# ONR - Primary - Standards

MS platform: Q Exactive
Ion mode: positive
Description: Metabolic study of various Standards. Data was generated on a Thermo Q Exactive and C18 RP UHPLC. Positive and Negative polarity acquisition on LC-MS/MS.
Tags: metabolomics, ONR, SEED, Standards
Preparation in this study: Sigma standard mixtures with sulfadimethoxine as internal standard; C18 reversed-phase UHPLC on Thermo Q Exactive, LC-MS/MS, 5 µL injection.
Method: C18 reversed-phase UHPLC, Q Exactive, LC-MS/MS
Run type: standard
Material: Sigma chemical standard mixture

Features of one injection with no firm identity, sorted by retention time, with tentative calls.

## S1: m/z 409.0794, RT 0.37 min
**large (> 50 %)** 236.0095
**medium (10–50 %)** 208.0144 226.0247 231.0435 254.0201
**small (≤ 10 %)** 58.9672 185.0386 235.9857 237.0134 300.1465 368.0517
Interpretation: Formula candidates: C17H18N2O8P+ (score 0.27, explains 88%); C14H18N4NaO7S+ (score 0.15, explains 92%).

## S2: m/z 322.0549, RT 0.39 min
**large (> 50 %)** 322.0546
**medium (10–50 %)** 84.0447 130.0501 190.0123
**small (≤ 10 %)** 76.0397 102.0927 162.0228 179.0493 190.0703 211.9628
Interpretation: Neutral losses: C5H8O4 to 190.0123. Formula candidates: C15H13FNO4S+ (score 0.36, explains 78%).

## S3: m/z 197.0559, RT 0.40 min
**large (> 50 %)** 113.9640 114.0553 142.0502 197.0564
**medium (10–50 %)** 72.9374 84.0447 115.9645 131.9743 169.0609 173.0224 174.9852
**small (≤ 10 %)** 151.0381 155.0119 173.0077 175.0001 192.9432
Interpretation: Neutral losses: CO to 169.0609.

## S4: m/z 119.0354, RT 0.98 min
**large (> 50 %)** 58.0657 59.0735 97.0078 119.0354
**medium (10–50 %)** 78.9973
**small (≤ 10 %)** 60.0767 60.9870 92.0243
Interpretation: Neutral losses: HCN to 92.0243. Tentative composition C5H3N4+. Another ion of the same compound would help confirm this.

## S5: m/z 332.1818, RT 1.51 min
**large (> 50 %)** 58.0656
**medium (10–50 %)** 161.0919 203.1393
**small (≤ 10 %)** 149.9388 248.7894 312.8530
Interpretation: Neutral losses: C5H7NO3 to 203.1393. Formula candidates: C14H26N3O6+ (score 0.47, explains 69%).

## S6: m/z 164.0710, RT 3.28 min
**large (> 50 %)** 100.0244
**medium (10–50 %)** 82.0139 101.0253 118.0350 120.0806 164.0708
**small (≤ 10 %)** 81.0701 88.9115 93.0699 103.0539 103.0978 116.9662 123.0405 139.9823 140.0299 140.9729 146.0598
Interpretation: Neutral losses: CO2 to 120.0806. Tentative composition C9H10NO2+. Another ion of the same compound would help confirm this. Some main peaks are unassigned, so the spectrum may be mixed.

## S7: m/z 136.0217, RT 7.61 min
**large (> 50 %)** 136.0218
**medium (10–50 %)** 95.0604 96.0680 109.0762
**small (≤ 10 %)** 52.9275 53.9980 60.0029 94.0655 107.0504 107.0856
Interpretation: Unassigned.

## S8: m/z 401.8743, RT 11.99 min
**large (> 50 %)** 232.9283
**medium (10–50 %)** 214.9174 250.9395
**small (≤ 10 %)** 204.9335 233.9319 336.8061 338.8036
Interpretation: Likely inorganic or metal-containing ion. Estimated probability 0.80.
